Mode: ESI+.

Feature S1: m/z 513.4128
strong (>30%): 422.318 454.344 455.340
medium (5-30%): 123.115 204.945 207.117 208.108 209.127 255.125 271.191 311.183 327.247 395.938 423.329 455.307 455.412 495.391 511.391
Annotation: Best ion formula, uncertain: C30H57O6+. Another ion of the same compound would help confirm this. Some main peaks are unassigned, so the spectrum may be mixed. Eluted at 15.0 min.

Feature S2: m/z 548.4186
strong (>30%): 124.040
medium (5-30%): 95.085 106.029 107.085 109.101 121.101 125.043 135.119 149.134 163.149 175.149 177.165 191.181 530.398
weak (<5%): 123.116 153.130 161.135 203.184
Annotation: Low-mass fragments fit 163.149 C12H19+, 149.134 C11H17+. Formula: undetermined. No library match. Eluted at 15.3 min.

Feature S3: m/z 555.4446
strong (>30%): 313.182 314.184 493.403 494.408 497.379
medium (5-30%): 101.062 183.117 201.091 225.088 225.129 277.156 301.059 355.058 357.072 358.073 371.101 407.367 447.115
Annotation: Best ion formula, uncertain: C32H60NO6+. The selected precursor is its M+1 isotope peak. Eluted at 15.2 min.

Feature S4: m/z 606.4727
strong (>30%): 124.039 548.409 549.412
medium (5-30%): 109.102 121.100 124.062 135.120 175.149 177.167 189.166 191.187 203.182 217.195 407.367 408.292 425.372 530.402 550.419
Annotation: Low-mass fragments fit 109.102 C8H13+. Formula: undetermined. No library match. Eluted at 15.3 min.

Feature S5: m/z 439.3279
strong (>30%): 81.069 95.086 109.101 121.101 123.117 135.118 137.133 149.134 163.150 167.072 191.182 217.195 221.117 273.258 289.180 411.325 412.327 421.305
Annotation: Low-mass fragments fit 163.150 C12H19+, 149.134 C11H17+, 137.133 C10H17+, 135.118 C10H15+. Formula: undetermined. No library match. Eluted at 14.9 min.

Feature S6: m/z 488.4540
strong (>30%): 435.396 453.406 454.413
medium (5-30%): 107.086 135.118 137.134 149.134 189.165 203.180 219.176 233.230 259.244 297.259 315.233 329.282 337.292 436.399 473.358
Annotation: Low-mass fragments fit 149.134 C11H17+, 135.118 C10H15+, 107.086 C8H11+. Formula: undetermined. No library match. Eluted at 15.3 min.

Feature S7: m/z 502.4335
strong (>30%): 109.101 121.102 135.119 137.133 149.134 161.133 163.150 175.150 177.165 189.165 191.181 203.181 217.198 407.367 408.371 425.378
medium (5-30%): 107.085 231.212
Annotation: Low-mass fragments fit 137.133 C10H17+, 121.102 C9H13+. Formula: undetermined. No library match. Eluted at 15.2 min.

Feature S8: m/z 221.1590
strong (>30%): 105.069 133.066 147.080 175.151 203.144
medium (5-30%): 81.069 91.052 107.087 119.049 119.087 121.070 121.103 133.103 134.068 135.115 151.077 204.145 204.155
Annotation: Formula: undetermined. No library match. Eluted at 15.2 min.

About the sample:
Sample origin: Euphorbia amygdaloides
Instrument: Maxis II q-TOF
Preparation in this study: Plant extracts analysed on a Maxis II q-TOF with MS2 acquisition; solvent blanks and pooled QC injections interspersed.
Material: stem
Study: Various plant parts
Keywords: Euphorbia, LC-MS
